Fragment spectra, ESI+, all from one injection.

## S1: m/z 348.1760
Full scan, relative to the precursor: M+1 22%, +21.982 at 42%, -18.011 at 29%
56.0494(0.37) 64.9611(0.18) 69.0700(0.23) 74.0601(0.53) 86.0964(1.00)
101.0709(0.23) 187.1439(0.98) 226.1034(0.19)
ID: [M+H]+ of C14H25N3O7; a weak lead is Thr-Ile-Asp, CCC(C)C(NC(=O)C(N)C(C)O)C(=O)NC(CC(=O)O)C(=O)O or something close to it. (p = 0.58). RT = 8.9 min Energy setting: 50.
Fragment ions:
226.1034 = C6H16N3O6+
187.1439 = C9H19N2O2+
101.0709 = C4H9N2O+
86.0964 = C5H12N+
74.0601 = C3H8NO+
69.0700 = C5H9+
56.0494 = C3H6N+
Possible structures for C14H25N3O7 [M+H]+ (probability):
Thr-Ile-Asp, CCC(C)C(NC(=O)C(N)C(C)O)C(=O)NC(CC(=O)O)C(=O)O 0.58
Thr-Leu-Asp, CC(C)CC(NC(=O)C(N)C(C)O)C(=O)NC(CC(=O)O)C(=O)O 0.03
not listed 0.39

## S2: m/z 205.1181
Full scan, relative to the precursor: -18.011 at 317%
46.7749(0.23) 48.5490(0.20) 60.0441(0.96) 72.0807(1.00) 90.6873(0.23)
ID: Composition C8H17N2O4+; not identified further. Class: Carboxylic acids and derivatives. (p = 0.99). RT = 9.2 min Energy setting: 50.
Fragment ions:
72.0807 = C4H10N+
60.0441 = C2H6NO+

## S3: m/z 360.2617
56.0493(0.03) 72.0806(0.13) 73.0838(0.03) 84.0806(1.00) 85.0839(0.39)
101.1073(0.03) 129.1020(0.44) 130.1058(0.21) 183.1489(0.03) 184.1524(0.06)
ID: Fragments with one fitting formula: 129.1020 C6H13N2O+, 84.0806 C5H10N+, 72.0806 C4H10N+. Commonly read as 84.0806 (lysine or pipecolate immonium), though other structures fit. The spectrum may be mixed. RT = 9.0 min Energy setting: 50.

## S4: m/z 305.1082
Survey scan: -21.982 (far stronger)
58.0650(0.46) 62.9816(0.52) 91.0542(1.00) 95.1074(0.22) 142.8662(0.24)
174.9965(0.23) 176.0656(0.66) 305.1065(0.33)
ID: Precursor loses C5H7NO3 to 176.0656. Fragments with one fitting formula: 91.0542 C7H7+, 58.0650 C3H8N+. Commonly read as 91.0542 (benzyl or tropylium), though other structures fit. RT = 9.1 min Energy setting: 50.

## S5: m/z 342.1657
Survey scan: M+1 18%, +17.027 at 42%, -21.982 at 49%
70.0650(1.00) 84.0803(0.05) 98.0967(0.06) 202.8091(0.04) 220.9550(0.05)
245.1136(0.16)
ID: Ion C15H24N3O6+, likely [M+H]+ of C15H23N3O6; structure open. (p = 0.84). RT = 9.4 min Energy setting: 50.
Fragment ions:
245.1136 = C10H17N2O5+ loss of C5H7NO
98.0967 = C6H12N+
84.0803 = C5H10N+
70.0650 = C4H8N+
Possible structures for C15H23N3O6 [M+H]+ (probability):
Pro-Pro-Glu, O=C(O)CCC(NC(=O)C1CCCN1C(=O)C1CCCN1)C(=O)O 0.19
O=C(O)CC(NC(=O)C1CCN(C(=O)C2CCCN2)CC1)C(=O)O (in silico) 0.06
not listed 0.75

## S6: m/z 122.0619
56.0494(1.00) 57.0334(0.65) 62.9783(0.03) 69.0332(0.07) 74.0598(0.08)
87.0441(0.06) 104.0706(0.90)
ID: Fragments with one fitting formula: 74.0598 C3H8NO+, 56.0494 C3H6N+. The spectrum may be mixed. RT = 9.0 min Energy setting: 50.

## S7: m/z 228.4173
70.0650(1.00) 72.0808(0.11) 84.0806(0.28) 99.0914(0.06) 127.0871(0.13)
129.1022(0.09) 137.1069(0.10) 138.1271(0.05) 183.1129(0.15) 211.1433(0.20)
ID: No annotation. The spectrum may be mixed. RT = 9.0 min Energy setting: 50.

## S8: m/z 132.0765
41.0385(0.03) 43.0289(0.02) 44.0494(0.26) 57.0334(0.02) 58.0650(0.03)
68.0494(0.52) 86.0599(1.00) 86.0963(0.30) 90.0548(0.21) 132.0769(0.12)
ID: Composition C4H10N3O2+; not identified further. The spectrum may be mixed. RT = 8.8 min Energy setting: 50.

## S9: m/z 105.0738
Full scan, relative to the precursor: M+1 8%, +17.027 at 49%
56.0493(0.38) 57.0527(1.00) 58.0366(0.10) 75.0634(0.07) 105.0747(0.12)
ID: Composition C4H10NO2+; not identified further. The selected precursor is its M+1 isotope peak. RT = 9.0 min Energy setting: 50.

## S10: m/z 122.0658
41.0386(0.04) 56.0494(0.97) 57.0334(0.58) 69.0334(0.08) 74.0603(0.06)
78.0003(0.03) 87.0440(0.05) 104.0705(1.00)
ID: Unassigned. The spectrum may be mixed. RT = 9.1 min Energy setting: 50.

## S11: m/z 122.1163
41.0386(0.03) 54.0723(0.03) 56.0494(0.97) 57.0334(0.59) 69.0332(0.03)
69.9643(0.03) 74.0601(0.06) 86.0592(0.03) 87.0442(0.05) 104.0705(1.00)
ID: Unknown. The spectrum may be mixed. RT = 9.1 min Energy setting: 50.

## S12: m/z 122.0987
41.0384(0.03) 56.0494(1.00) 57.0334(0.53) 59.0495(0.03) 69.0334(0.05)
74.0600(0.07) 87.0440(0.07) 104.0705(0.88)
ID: No confident match or formula. The spectrum may be mixed. RT = 9.0 min Energy setting: 50.

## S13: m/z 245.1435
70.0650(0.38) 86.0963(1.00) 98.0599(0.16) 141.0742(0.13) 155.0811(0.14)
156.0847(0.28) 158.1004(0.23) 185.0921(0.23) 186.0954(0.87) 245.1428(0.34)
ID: Ion C9H18N5O3+, likely [M+H]+ of C9H17N5O3; structure open. The selected precursor is its M+1 isotope peak. (p = 0.92) The spectrum may be mixed. RT = 8.8 min Energy setting: 50.

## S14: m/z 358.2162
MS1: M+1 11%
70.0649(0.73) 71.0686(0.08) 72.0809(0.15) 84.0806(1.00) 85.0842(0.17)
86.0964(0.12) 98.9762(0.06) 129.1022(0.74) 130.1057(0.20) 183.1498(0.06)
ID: Ion C16H29N4O5+, likely [M+H]+ of C16H28N4O5; structure open. The selected precursor is its M+1 isotope peak. (p = 0.93). RT = 8.8 min Energy setting: 50.

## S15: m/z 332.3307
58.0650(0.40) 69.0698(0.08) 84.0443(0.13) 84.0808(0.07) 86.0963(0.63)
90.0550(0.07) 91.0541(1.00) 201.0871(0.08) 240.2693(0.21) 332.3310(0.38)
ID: Likely Benzyl-dimethyl-tetradecylammonium, CCCCCCCCCCCCCC[N+](C)(C)Cc1ccccc1 or a close isomer (C23H42N, [M]+). (p = 0.88) The spectrum may be mixed. RT = 9.4 min Energy setting: 50.
Fragment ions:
332.3310 = precursor
240.2693 = C16H34N+ loss of C7H8
91.0541 = C7H7+
86.0963 = C5H12N+
84.0808 = C5H10N+
69.0698 = C5H9+
58.0650 = C3H8N+
Possible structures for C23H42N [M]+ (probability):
Benzyl-dimethyl-tetradecylammonium, CCCCCCCCCCCCCC[N+](C)(C)Cc1ccccc1 0.88
not listed 0.12

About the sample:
Organism: Escherichia coli
Instrument: Thermo Orbitrap Exploris 240
Sample: time: 2 h; material: culture supernatant; dose: 4x MIC; strain: clinical isolate; treatment: 4MIC CZA - 0MIC TGC; timepoint: 2h
Data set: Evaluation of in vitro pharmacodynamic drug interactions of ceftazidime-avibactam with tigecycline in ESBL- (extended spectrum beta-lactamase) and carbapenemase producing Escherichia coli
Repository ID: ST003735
